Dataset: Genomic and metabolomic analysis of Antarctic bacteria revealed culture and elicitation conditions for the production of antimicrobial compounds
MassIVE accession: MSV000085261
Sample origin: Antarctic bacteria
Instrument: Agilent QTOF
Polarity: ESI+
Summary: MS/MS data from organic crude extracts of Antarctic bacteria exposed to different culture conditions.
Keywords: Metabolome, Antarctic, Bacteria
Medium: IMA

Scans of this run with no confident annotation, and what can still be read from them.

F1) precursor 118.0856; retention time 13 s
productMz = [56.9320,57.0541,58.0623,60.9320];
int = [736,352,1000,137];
Composition C5H12NO2+; not identified further. Much of the strong signal is not assigned to this ion.

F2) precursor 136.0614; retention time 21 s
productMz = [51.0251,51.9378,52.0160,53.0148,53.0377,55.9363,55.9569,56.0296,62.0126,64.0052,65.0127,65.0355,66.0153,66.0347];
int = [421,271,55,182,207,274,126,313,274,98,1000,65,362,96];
Tentative composition C5H6N5+. Much of the strong signal is not assigned to this ion.

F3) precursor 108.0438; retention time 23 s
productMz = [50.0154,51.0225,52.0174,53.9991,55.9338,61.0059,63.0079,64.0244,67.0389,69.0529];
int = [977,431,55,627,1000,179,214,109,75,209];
Tentative composition C6H6NO+. Much of the strong signal is not assigned to this ion.

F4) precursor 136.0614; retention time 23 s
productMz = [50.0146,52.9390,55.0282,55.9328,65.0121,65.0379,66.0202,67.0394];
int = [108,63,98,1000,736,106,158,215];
Composition C5H6N5+; not identified further. Much of the strong signal is not assigned to this ion.

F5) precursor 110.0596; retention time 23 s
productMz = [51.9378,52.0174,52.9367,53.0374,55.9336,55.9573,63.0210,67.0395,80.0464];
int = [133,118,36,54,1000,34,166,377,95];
Composition C6H8NO+; not identified further. A better scan would help confirm this. Much of the strong signal is not assigned to this ion.

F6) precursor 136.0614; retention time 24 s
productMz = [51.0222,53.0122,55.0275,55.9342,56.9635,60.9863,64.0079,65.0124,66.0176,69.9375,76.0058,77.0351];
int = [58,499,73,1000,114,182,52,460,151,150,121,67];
Composition C5H6N5+; not identified further. Much of the strong signal is not assigned to this ion.

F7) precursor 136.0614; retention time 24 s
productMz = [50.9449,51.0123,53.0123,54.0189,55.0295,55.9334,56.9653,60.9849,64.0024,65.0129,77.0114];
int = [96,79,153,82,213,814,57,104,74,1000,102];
ion = ["","","C2HN2+ loss of C3H5N3","","C2H3N2+ loss of C3H3N3","","","","","C3HN2+ loss of C2H5N3",""]
Composition C5H6N5+; not identified further. A better scan would help confirm this.

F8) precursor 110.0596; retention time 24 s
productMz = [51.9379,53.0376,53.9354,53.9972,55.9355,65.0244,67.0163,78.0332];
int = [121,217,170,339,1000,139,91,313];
Tentative composition C6H8NO+. Much of the strong signal is not assigned to this ion.

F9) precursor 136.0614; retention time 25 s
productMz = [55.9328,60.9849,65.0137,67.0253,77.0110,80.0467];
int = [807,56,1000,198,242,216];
Composition C5H6N5+; not identified further. A better scan would help confirm this. Much of the strong signal is not assigned to this ion.

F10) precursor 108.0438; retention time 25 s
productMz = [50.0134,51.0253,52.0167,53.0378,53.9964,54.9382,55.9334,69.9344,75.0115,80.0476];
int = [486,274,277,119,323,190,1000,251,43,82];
Ion C6H6NO+, likely [M+H]+ of C6H5NO; structure open. Much of the strong signal is not assigned to this ion.

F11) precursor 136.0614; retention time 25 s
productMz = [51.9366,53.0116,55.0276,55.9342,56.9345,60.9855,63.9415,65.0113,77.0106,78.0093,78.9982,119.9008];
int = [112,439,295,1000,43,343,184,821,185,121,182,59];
Composition C5H6N5+; not identified further. A better scan would help confirm this. Much of the strong signal is not assigned to this ion.

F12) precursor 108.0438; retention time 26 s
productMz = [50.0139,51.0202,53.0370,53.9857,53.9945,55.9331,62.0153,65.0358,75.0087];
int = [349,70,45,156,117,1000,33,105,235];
Composition C6H6NO+; not identified further. A better scan would help confirm this. Much of the strong signal is not assigned to this ion.

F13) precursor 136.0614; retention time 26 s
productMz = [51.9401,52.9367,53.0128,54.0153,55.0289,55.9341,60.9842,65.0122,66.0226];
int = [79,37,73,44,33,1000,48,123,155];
Tentative composition C5H6N5+. Much of the strong signal is not assigned to this ion.

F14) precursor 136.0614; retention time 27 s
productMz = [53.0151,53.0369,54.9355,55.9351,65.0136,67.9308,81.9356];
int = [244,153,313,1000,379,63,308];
Composition C5H6N5+; not identified further. A better scan would help confirm this. Much of the strong signal is not assigned to this ion.

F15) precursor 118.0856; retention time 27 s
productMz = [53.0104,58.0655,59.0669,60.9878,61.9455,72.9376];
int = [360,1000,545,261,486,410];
Composition C5H12NO2+; not identified further. Much of the strong signal is not assigned to this ion.

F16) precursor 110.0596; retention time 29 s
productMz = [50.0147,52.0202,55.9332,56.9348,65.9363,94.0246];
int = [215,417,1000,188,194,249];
Composition C6H8NO+; not identified further. Much of the strong signal is not assigned to this ion.

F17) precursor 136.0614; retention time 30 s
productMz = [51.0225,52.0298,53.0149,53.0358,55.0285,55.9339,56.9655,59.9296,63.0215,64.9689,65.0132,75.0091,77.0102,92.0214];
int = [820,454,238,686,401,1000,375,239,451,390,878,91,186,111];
Composition C5H6N5+; not identified further.

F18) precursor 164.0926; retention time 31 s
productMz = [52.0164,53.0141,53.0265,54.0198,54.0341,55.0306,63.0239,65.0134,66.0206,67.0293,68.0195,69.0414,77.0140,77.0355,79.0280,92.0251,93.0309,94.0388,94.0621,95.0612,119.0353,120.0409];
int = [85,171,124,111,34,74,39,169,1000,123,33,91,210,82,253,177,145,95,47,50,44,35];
ion = ["C3H2N+","C2HN2+","","","","","","C3HN2+ loss of C4H9N3","","C3H3N2+ loss of C4H7N3","","","C4HN2+ loss of C3H9N3","","C4H3N2+ loss of C3H7N3","C4H2N3+ loss of C3H8N2","","C4H4N3+ loss of C3H6N2","","C5H7N2+ loss of C2H3N3","C5H3N4+ loss of C2H7N",""]
[M+H]+ of C7H9N5, probably 6-dimethylaminopurine, CN(C)c1ncnc2nc[nH]c12.
Possible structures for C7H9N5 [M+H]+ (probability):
- 6-dimethylaminopurine, CN(C)c1ncnc2nc[nH]c12, p=0.86
- none of these, p=0.14

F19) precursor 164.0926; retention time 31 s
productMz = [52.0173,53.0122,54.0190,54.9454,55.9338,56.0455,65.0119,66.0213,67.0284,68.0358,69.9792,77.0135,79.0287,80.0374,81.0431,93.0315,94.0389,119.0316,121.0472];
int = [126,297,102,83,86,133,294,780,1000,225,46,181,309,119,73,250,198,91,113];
ion = ["C3H2N+","C2HN2+","","","","","C3HN2+ loss of C4H9N3","","C3H3N2+ loss of C4H7N3","","","C4HN2+ loss of C3H9N3","C4H3N2+ loss of C3H7N3","","C4H5N2+ loss of C3H5N3","","C4H4N3+ loss of C3H6N2","",""]
[M+H]+ of C7H9N5, probably 6-dimethylaminopurine, CN(C)c1ncnc2nc[nH]c12.
Possible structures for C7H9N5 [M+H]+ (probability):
- 6-dimethylaminopurine, CN(C)c1ncnc2nc[nH]c12, p=0.86
- none of these, p=0.14
